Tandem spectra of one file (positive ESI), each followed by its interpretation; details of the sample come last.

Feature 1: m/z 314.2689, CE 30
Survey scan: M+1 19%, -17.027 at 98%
88.1122 [56.0] <C5H14N+>; 95.0858 [76.2] <C7H11+>; 109.1014 [59.9] <C8H13+>; 270.2804 [100.0]; 286.0361 [49.5]
Which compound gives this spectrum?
The ion is C18H36NO3+. (p = 1.00). It comes off at 3.6 min.

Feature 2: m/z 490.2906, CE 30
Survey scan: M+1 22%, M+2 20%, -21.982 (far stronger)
82.9994 [3.6]; 88.1120 [8.8] <C5H14N+>; 97.0644 [4.3] <C6H9O+>; 120.9659 [5.0]; 184.0719 [5.0]; 298.1609 [5.0]; 303.2304 [7.0] <C20H31O2+ (loss of C2H15NNaO5P)>; 327.2892 [12.5] <C20H39O3+ (loss of C2H7NNaO4P)>; 354.6719 [3.6]; 367.2796 [4.7]; 368.0839 [4.2]; 429.2395 [14.9]; 447.2481 [100.0] <C20H41NaO7P+ (loss of C2H5N)>; 448.2524 [6.2]; 490.2921 [15.7] <C22H46NNaO7P+ (precursor)>
Identity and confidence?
A weak lead: LPE 17:0, C22H46NO7P, [M+Na]+. (p = 0.92). It comes off at 3.6 min.

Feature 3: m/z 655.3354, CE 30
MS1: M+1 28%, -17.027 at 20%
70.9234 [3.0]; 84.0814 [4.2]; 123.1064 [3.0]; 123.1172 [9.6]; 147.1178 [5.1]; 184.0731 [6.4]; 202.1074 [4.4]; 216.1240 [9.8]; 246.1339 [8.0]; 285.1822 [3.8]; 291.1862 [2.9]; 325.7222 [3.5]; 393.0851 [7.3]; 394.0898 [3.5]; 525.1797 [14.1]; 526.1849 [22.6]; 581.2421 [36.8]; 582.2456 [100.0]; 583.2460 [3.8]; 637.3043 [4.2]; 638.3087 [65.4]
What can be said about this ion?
Ion formula probably C32H57KO9P+. Another ion of the same compound would help confirm this. Much of the strong signal is not assigned to this ion. It comes off at 3.6 min.

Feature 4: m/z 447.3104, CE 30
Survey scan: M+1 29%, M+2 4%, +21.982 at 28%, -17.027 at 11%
59.0603 [8.1]; 88.1121 [8.3]; 95.0854 [50.3] <C7H11+>; 97.0647 [6.5] <C6H9O+>; 116.1531 [5.6]; 121.1009 [6.6] <C9H13+>; 123.1172 [6.2] <C9H15+>; 127.0756 [13.2] <C7H11O2+>; 137.1326 [6.5] <C10H17+>; 137.1722 [7.2]; 184.0734 [12.3] <C9H12O4+•>; 257.2245 [6.6]; 303.2314 [100.0] <C20H31O2+ (loss of C7H12O3)>
Best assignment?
Ion formula probably C27H43O5+. (p = 0.85). It comes off at 3.6 min.
Chance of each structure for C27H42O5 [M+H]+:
- CC(C)=CCCC(C)C1CCC(C)c2c1cc(C)c(OC1OC(C)C(O)C(O)C1C)c2O 8%
- CC(C)CCCC(C)C1CCC2C(=CC(=O)OC3(C)CCC(O)CC3=O)C(=O)CCC21C 4%
- none of these 88%

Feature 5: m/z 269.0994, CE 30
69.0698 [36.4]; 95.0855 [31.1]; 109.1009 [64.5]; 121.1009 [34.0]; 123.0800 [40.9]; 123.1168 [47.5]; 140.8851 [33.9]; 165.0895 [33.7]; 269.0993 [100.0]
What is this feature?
Ion formula probably C17H17OS+. The call may need more than this one scan. The spectrum may be mixed. It comes off at 3.6 min.

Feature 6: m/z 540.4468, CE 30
62.0601 [5.0]; 81.0700 [7.9] <C6H9+>; 84.0807 [14.7]; 89.0596 [12.4]; 102.0911 [100.0]; 103.0945 [5.7]; 123.1166 [41.8] <C9H15+>; 128.1066 [5.5]; 133.0857 [13.5]; 166.1595 [7.2] <C11H20N+>; 177.1112 [3.5]; 184.1337 [5.5] <C10H18NO2+>; 184.1702 [13.5]; 202.1071 [42.7] <C9H16NO4+>; 203.1106 [4.8]; 234.1780 [8.3]; 245.1505 [3.7]; 284.1859 [14.6] <C15H26NO4+>; 284.6838 [7.5]; 285.1837 [10.8]; 302.1972 [6.4]; 324.2147 [3.8]; 325.7224 [7.5]; 327.1998 [4.1] <C14H31O8+>; 334.7273 [28.4]; 335.2289 [14.7]; 367.2607 [3.7]; 375.7663 [12.2]; 376.2656 [4.2]; 385.2697 [10.8]; 402.2124 [3.9]; 426.2734 [4.4]; 476.3172 [10.6]; 485.2821 [15.8]; 486.2904 [4.8]; 506.6665 [4.6]
What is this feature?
The ion is C28H62NO8+. A better scan would help confirm this. (p = 0.97) The spectrum may be mixed. It comes off at 3.6 min.

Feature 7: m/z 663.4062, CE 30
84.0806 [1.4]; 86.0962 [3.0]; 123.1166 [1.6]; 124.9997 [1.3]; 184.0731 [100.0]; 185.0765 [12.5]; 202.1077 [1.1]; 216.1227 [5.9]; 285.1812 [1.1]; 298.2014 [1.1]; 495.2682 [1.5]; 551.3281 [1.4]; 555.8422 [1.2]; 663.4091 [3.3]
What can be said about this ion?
Probably PS 27:2, C33H60NO10P, as [M+H]+. What was isolated is the M+1 isotope of that ion. (p = 0.83). It comes off at 3.6 min.

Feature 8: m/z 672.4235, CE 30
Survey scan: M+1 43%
86.0963 [3.1]; 89.0596 [1.4]; 104.1068 [1.0]; 124.9998 [1.1]; 133.0855 [1.5]; 184.0732 [100.0] <C5H15NO4P+>; 185.0759 [1.2]; 489.3185 [1.4]; 672.4244 [4.4] <C35H63NO9P+ (precursor)>
What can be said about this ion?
C35H63NO9P+; most likely C35H62NO9P as [M+H]+. No structure assigned. (p = 0.85). It comes off at 3.6 min.

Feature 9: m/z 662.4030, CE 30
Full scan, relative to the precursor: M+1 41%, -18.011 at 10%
86.0963 [2.8]; 123.1167 [1.4]; 124.9995 [1.2]; 184.0733 [100.0] <C5H15NO4P+>; 185.0765 [1.6]; 216.1227 [4.0]; 662.4037 [4.4] <C33H61NO10P+ (precursor)>
What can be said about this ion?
C33H61NO10P+; most likely C33H60NO10P as [M+H]+. No structure assigned. (p = 0.90). It comes off at 3.6 min.

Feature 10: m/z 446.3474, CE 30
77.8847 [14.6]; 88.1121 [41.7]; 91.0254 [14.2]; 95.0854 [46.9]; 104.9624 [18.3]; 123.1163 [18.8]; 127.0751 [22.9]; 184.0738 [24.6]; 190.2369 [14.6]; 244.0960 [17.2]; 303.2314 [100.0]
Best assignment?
Ion formula probably C24H48NO6+. Another ion of the same compound would help confirm this. The spectrum may be mixed. It comes off at 3.6 min.

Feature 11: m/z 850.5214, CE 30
104.1067 [1.3]; 123.1165 [10.7] <C9H15+>; 125.0000 [1.5]; 145.0493 [1.1]; 166.1586 [4.7] <C11H20N+>; 184.0732 [100.0] <C5H15NO4P+>; 185.0775 [3.3]; 202.1072 [32.3] <C9H16NO4+>; 228.1227 [1.7]; 284.1847 [2.7]; 324.2169 [6.8] <C18H30NO4+>; 327.2270 [1.4]; 367.2581 [6.4]; 385.2664 [1.1]; 485.2853 [25.1] <C22H46O9P+>; 511.3015 [1.7]; 567.3610 [3.0]; 607.3945 [1.5]; 610.4036 [4.1]; 650.4388 [6.9]; 667.4403 [1.9]; 668.4458 [1.9]; 728.4362 [2.9]; 768.4639 [60.5]; 769.4661 [5.4]; 794.4819 [2.6]
Identity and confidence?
Ion formula probably C46H77NO11P+. A better scan would help confirm this. (p = 0.81) The spectrum may be mixed. It comes off at 3.6 min.

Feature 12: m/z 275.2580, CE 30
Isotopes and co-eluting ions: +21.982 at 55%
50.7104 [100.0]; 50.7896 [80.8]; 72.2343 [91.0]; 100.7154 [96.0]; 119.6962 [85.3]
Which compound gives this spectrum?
The ion is C16H35O3+. A better scan would help confirm this. Much of the strong signal is not assigned to this ion. It comes off at 3.6 min.

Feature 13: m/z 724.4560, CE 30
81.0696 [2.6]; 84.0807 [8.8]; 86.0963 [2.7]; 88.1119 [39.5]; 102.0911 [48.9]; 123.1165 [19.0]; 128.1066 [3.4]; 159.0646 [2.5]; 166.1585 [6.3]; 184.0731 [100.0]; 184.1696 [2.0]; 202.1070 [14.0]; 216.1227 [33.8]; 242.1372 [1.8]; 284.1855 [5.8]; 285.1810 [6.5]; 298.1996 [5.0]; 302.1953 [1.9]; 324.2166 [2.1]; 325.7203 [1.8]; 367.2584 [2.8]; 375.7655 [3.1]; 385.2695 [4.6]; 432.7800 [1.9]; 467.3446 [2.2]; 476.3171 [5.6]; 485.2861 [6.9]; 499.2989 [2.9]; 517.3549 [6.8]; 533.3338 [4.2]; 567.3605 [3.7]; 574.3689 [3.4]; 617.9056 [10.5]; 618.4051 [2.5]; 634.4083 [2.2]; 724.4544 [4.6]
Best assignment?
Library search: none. Formula: undetermined. Small ions: 166.1585 C11H20N+, 123.1165 C9H15+, 102.0911 C5H12NO+, 88.1119 C5H14N+, 84.0807 C5H10N+. The spectrum may be mixed. It comes off at 3.6 min.

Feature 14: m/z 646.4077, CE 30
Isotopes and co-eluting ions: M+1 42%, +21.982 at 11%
86.0962 [2.5]; 184.0732 [100.0] <C5H15NO4P+>; 646.4093 [4.2] <C33H61NO9P+ (precursor)>
Annotation?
Ion formula probably C33H61NO9P+. It comes off at 3.6 min.

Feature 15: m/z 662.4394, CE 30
86.0962 [2.0]; 184.0732 [100.0] <C5H15NO4P+>; 185.0758 [2.4]
What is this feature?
Probably PS O-28:2, C34H64NO9P, as [M+H]+. (p = 0.74) The spectrum may be mixed. It comes off at 3.7 min.

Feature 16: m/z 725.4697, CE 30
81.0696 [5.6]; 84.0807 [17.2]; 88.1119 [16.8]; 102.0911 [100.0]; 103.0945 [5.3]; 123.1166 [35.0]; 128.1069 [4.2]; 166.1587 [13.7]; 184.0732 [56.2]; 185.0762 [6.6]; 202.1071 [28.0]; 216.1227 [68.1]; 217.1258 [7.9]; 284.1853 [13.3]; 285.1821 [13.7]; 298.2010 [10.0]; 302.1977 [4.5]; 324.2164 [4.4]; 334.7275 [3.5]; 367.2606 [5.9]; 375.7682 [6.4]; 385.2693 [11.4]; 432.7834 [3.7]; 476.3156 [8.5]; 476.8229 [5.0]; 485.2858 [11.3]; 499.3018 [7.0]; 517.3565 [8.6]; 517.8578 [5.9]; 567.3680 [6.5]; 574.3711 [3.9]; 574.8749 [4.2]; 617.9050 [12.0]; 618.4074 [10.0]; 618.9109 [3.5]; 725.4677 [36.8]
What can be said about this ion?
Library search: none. Formula: undetermined. Small ions: 166.1587 C11H20N+, 123.1166 C9H15+, 102.0911 C5H12NO+, 88.1119 C5H14N+, 84.0807 C5H10N+, 81.0696 C6H9+. Often a marker: 84.0807 (lysine or pipecolate immonium); isomers are possible. The spectrum may be mixed. It comes off at 3.6 min.

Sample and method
Source: Caenorhabditis elegans
Acquired on: Thermo Orbitrap ID-X Tribrid
Genotype: wild type
Time: day 1 adult
Medium: NGM plates with OP50, 51 mM NaCl
Material: whole worms (day 1 adults)
Method: positive mode lipidomics, C18
Sample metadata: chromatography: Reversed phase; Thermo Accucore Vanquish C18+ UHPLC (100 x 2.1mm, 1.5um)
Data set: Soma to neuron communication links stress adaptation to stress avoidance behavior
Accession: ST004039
